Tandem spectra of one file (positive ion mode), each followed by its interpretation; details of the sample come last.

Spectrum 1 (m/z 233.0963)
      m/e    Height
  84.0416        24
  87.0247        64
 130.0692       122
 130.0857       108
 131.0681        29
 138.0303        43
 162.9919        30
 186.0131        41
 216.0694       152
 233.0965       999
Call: Tentative composition C9H17N2O3S+. A better scan would help confirm this. Eluted at 180 s.

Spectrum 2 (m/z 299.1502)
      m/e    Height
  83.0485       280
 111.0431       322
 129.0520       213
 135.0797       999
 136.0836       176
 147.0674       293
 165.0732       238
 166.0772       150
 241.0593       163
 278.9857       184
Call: Ion formula C15H23O6+; adduct and structure open. A better scan would help confirm this. Some main peaks are unassigned, so the spectrum may be mixed. Eluted at 253 s.

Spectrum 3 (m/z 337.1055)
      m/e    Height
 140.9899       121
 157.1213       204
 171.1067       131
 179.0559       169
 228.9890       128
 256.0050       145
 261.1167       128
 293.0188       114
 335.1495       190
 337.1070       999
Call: Tentative composition C18H18NaO5+. A better scan would help confirm this. Eluted at 254 s.

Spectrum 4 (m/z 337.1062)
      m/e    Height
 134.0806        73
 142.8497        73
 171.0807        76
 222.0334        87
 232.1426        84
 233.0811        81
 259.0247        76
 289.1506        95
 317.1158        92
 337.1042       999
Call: Tentative composition C18H18NaO5+. A better scan would help confirm this. Eluted at 244 s.

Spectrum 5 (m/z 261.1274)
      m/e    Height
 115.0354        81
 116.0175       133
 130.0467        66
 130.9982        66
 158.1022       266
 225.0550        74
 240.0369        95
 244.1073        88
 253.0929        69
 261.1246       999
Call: Tentative composition C11H21N2O3S+. A better scan would help confirm this. Eluted at 266 s.

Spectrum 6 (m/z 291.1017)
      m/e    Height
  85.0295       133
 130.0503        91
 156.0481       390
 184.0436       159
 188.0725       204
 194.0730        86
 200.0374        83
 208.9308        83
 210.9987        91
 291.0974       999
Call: Mass differences fit C3H9NO2 to 200.0374. Low-mass fragments fit 85.0295 C4H5O2+. Eluted at 199 s.

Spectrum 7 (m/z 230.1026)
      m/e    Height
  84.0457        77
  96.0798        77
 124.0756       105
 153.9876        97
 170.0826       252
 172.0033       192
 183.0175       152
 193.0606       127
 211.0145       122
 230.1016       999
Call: Tentative composition C10H16NO5+. Eluted at 202 s.

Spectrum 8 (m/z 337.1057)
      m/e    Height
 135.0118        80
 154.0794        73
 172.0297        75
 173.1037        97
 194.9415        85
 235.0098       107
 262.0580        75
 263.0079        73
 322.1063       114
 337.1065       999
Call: Tentative composition C18H18NaO5+. A better scan would help confirm this. Eluted at 243 s.

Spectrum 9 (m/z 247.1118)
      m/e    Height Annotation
  76.0399        84 C2H6NO2+
 101.0430       241  C5H9S+
 127.0583       115 C7H11S+
 130.0517       129
 144.0851       577 C7H14NS+
 163.0038       119
 176.0623        84
 219.0571        87
 230.0880        94
 247.1128       999 precursor
Call: Tentative composition C10H19N2O3S+. Estimated probability 0.55. Eluted at 224 s.

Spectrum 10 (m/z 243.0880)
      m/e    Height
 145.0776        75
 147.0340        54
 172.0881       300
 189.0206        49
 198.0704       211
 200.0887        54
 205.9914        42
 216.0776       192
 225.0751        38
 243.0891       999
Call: Tentatively lumichrome, Cc1cc2nc3[nH]c(=O)[nH]c(=O)c3nc2cc1C or a related isomer (C12H10N4O2, [M+H]+). Eluted at 262 s.

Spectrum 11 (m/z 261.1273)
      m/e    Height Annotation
 112.0402        32 C5H6NO2+
 115.0591        37
 116.0526        23 C5H10NS+
 141.0735        45 C8H13S+
 144.0120        28 C5H6NO2S+
 158.0994       229 C8H16NS+
 158.1158       120
 159.1050        33
 244.0998       151 C11H18NO3S+ (NH3 lost)
 261.1274       999 precursor
Call: Likely formula C11H20N2O3S ([M+H]+, ion C11H21N2O3S+). Estimated probability 0.75. Eluted at 269 s.
Structure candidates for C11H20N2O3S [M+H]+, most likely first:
- 2-[(2-pentyl-1,3-thiazolidine-4-carbonyl)amino]acetic acid, CCCCCC1NC(C(=O)NCC(=O)O)CS1, p=0.31
- something else, p=0.69

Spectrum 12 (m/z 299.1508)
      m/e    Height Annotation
  87.0445       152 C4H7O2+
  99.0446       152 C5H7O2+
 103.0371       140
 111.0443       159 C6H7O2+
 129.0543       688 C6H9O3+
 135.0813       999 C9H11O+
 136.0821       120
 147.0648       348 C6H11O4+
 165.0767       258 C6H13O5+
 233.0677       117
Call: Likely formula C15H22O6 ([M+H]+, ion C15H23O6+). A better scan would help confirm this. Estimated probability 0.88. Eluted at 253 s.
Structure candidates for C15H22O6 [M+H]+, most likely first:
- Cc1ccc(C2OCC(O)C(C(O)C(O)CO)O2)cc1C, p=0.14
- Cc1ccc(C2OC(CO)C(O)C(C(O)CO)O2)cc1C, p=0.07
- Cc1ccc(C2OCC(O)C(C(O)C(O)CO)O2)c(C)c1, p=0.05
- something else, p=0.74

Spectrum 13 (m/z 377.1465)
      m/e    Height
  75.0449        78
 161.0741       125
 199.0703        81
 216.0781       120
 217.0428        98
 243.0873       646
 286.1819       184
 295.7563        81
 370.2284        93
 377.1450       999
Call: Tentatively Riboflavin, Cc1cc2nc3c(=O)[nH]c(=O)nc-3n(CC(O)C(O)C(O)CO)c2cc1C (C17H20N4O6, [M+H]+). Eluted at 222 s.

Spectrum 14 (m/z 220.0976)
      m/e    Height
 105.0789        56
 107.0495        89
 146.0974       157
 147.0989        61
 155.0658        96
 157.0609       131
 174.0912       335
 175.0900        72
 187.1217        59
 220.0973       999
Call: Tentative composition C12H14NO3+. Eluted at 242 s.

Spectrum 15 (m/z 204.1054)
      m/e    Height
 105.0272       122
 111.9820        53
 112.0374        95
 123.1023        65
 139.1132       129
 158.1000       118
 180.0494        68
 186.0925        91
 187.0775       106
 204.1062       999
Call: Tentative composition C9H18NO2S+. Eluted at 246 s.

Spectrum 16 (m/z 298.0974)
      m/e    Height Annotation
 136.0609       999 C5H6N5+
 137.0636        69
 298.0997       330 precursor
Call: Tentatively 5'-methylthioadenosine, CSCC1OC(n2cnc3c(N)ncnc32)C(O)C1O (C11H15N5O3S, [M+H]+). Estimated probability 0.55. Eluted at 167 s.
Structure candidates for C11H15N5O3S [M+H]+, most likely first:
- 5'-methylthioadenosine, CSCC1OC(n2cnc3c(N)ncnc32)C(O)C1O, p=0.55
- something else, p=0.45

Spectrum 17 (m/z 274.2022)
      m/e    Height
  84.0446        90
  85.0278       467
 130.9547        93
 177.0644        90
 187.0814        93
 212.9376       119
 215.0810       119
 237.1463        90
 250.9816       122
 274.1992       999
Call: Tentative composition C14H28NO4+. A better scan would help confirm this. Eluted at 267 s.

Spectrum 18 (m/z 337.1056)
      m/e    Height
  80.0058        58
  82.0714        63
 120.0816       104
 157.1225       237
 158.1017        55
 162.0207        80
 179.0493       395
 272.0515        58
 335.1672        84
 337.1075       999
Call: Low-mass fragments fit 120.0816 C8H10N+. Possible markers: 120.0816 (phenylalanine immonium). Eluted at 250 s.

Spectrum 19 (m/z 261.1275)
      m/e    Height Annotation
 100.1099        57
 115.0588        31 C6H11S+
 116.0165        23 C4H6NOS+
 130.0515        38
 158.0982       189 C8H16NS+
 158.1156        79
 162.0247        26
 244.1021       102 C11H18NO3S+ (NH3 lost)
 245.1050        37
 261.1285       999 precursor
Call: Tentatively 2-[(2-pentyl-1,3-thiazolidine-4-carbonyl)amino]acetic acid, CCCCCC1NC(C(=O)NCC(=O)O)CS1 or a related isomer (C11H20N2O3S, [M+H]+). Estimated probability 0.61. Eluted at 270 s.
Structure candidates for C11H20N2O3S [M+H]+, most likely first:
- 2-[(2-pentyl-1,3-thiazolidine-4-carbonyl)amino]acetic acid, CCCCCC1NC(C(=O)NCC(=O)O)CS1, p=0.61
- something else, p=0.39

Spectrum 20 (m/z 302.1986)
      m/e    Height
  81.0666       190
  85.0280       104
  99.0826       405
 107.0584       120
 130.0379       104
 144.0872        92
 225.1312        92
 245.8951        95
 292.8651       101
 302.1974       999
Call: Tentative composition C15H28NO5+. A better scan would help confirm this. Eluted at 223 s.

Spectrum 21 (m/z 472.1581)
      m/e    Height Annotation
 120.0414       100
 178.0727       999 C7H8N5O+
 185.0915        93 C8H13N2O3+
 204.0464        88
 356.0385       120
 359.1664       128
 388.7226        85
 394.9691        93
 451.3929       100
 472.1558       944 precursor
Call: Tentative composition C20H22N7O7+. A better scan would help confirm this. Estimated probability 0.69. Eluted at 190 s.
Structure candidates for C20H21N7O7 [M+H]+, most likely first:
- 10-Formyldihydrofolate, Nc1nc2c(c(=O)[nH]1)N=C(CN(C=O)c1ccc(C(=O)NC(CCC(=O)O)C(=O)O)cc1)CN2, p=0.29
- something else, p=0.71

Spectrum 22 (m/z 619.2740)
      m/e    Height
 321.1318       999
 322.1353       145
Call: Tentative composition C30H44NaO12+. A better scan would help confirm this. Estimated probability 0.89. Eluted at 257 s.

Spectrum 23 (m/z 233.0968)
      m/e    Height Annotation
  82.0657        90  C5H8N+
 107.0065        47
 130.0694       207 C6H12NS+
 144.0101       175 C5H6NO2S+ (C4H11NO lost)
 173.0937        51
 180.9796        58
 182.9886        47
 216.0400        49
 216.0697       243 C9H14NO3S+ (NH3 lost)
 233.0970       999 precursor
Call: Tentative composition C9H17N2O3S+. A better scan would help confirm this. Estimated probability 0.79. Eluted at 178 s.

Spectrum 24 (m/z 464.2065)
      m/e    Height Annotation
  76.0229       224 C2H6NS+
 116.0730        87
 139.1124       297 C9H15O+
 179.0489       366
 233.0574       120
 308.0923       999 C10H18N3O6S+
 309.0911       179
 341.1436        68 C17H25O5S+
 446.1968       166 C19H32N3O7S+ (H2O lost)
 447.1908       101
Call: Likely 4-hydroxynonenal glutathione, CCCCCC(O)C(CC=O)SCC(NC(=O)CCC(N)C(=O)O)C(=O)NCC(=O)O or a close isomer (C19H33N3O8S, [M+H]+). Estimated probability 0.77. Eluted at 247 s.
Structure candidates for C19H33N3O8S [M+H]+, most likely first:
- GSHNA, CCCCCC1OC(O)CC1SCC(NC(=O)CCC(N)C(=O)O)C(=O)NCC(=O)O, p=0.30
- 4-hydroxynonenal glutathione, CCCCCC(O)C(CC=O)SCC(NC(=O)CCC(N)C(=O)O)C(=O)NCC(=O)O, p=0.24
- something else, p=0.46

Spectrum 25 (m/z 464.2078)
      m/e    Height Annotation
 130.0503       305 C5H8NO3+
 139.1113       504 C9H15O+
 234.0623       108 C8H12NO7+
 234.1346       152 C10H20NO5+
 308.0927       999 C10H18N3O6S+
 313.1561       114
 361.2169       129 C17H33N2O4S+
 383.1233       123 C17H23N2O6S+ (C2H11NO2 lost)
 415.2000       114
 458.4837       126
Call: Likely 4-hydroxynonenal glutathione, CCCCCC(O)C(CC=O)SCC(NC(=O)CCC(N)C(=O)O)C(=O)NCC(=O)O or a close isomer (C19H33N3O8S, [M+H]+). Class: Carboxylic acids and derivatives. A better scan would help confirm this. Estimated probability 0.78. Eluted at 248 s.
Structure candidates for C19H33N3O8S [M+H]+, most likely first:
- GSHNA, CCCCCC1OC(O)CC1SCC(NC(=O)CCC(N)C(=O)O)C(=O)NCC(=O)O, p=0.29
- 4-hydroxynonenal glutathione, CCCCCC(O)C(CC=O)SCC(NC(=O)CCC(N)C(=O)O)C(=O)NCC(=O)O, p=0.19
- something else, p=0.52

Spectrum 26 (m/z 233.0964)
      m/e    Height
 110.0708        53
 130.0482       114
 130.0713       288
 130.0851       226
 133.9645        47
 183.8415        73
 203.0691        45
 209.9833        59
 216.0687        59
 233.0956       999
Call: Tentative composition C9H17N2O3S+. A better scan would help confirm this. Eluted at 179 s.

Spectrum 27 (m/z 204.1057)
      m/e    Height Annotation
  81.0684        57   C6H9+
 100.1121       104 C6H14N+
 104.9992        28 C3H5O2S+ (C6H13N lost)
 116.0020        32
 134.0296        35
 141.0683        39
 158.1004       162 C8H16NS+ (CH2O2 lost)
 183.9949        37
 187.0854        93
 204.1058       999 precursor
Call: Likely formula C9H17NO2S ([M+H]+, ion C9H18NO2S+). Class: Carboxylic acids and derivatives. A better scan would help confirm this. Estimated probability 0.93. Eluted at 243 s.
Structure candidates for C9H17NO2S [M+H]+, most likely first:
- 2-pentyl-1,3-thiazolidine-4-carboxylic acid, CCCCCC1NC(C(=O)O)CS1, p=0.23
- 2-pentan-2-yl-1,3-thiazolidine-4-carboxylic acid, CCCC(C)C1NC(C(=O)O)CS1, p=0.09
- CC(C)CCC1NC(C(=O)O)CS1 (in silico), p=0.06
- something else, p=0.62

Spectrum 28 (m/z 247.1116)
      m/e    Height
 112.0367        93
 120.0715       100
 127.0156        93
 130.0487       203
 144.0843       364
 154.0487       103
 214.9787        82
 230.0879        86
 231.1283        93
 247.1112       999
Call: Tentative composition C10H19N2O3S+. Eluted at 226 s.

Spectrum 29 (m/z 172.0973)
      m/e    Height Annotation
  97.9941        52
 104.9045        38
 125.9879        52
 126.0911       399 C7H12NO+ (CH2O2 lost)
 127.0917        24
 132.0012        59
 133.9991        46
 143.9989        52
 150.0142       135
 172.0982       999 precursor
Call: Likely formula C8H13NO3 ([M+H]+, ion C8H14NO3+). A better scan would help confirm this. Estimated probability 0.76. Eluted at 187 s.

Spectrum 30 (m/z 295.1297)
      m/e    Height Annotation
  84.0442       185 C4H6NO+
  86.0977        88 C5H12N+
 120.0810       382 C8H10N+ phenylalanine immonium
 136.0622       925
 166.0619       174
 166.0866       886 C9H12NO2+
 211.8094        86
 232.0964       201 C13H14NO3+ (CH5NO2 lost)
 278.1068        92
 295.1284       999 precursor
Call: [M+H]+ of C14H18N2O5, probably Glutamylphenylalanine, NC(CCC(=O)NC(Cc1ccccc1)C(=O)O)C(=O)O. Estimated probability 0.82. Eluted at 186 s.
Structure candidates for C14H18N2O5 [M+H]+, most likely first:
- Glutamylphenylalanine, NC(CCC(=O)NC(Cc1ccccc1)C(=O)O)C(=O)O, p=0.82
- something else, p=0.18

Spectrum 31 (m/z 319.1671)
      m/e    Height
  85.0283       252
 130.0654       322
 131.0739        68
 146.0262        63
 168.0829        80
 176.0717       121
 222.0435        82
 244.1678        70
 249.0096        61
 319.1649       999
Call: Tentative composition C17H23N2O4+. A better scan would help confirm this. Eluted at 229 s.

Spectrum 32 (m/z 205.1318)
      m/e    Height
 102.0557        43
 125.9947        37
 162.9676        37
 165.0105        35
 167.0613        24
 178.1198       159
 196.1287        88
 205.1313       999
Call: Ion formula C10H18N2NaO+; adduct and structure open. This ion alone may not settle the call. Eluted at 272 s.

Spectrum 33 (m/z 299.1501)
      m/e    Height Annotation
 107.0889        83
 111.0436       109 C6H7O2+
 129.0535       294 C6H9O3+
 135.0815       999 C9H11O+
 136.0560        67
 136.0829        97
 147.0680       194
 165.0754       235 C6H13O5+
 167.0228        87
 179.0330        76
Call: Likely formula C15H22O6 ([M+H]+, ion C15H23O6+). A better scan would help confirm this. Estimated probability 0.91. Eluted at 255 s.
Structure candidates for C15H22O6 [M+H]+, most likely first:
- Cc1ccc(C2OCC(O)C(C(O)C(O)CO)O2)cc1C, p=0.16
- Cc1ccc(C2OC(CO)C(O)C(C(O)CO)O2)cc1C, p=0.08
- Cc1ccc(C2OCC(O)C(C(O)C(O)CO)O2)c(C)c1, p=0.05
- something else, p=0.71

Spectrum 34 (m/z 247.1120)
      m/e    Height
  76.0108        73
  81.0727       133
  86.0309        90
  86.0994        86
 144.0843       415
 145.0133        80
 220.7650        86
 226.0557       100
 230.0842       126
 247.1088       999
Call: Ion formula C10H19N2O3S+; adduct and structure open. A better scan would help confirm this. Eluted at 223 s.

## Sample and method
Sample origin: Mus musculus
Instrument: Bruker impact HD (Q-TOF)
Sample metadata: material: fetal liver; time: embryonic day 17.5
Study: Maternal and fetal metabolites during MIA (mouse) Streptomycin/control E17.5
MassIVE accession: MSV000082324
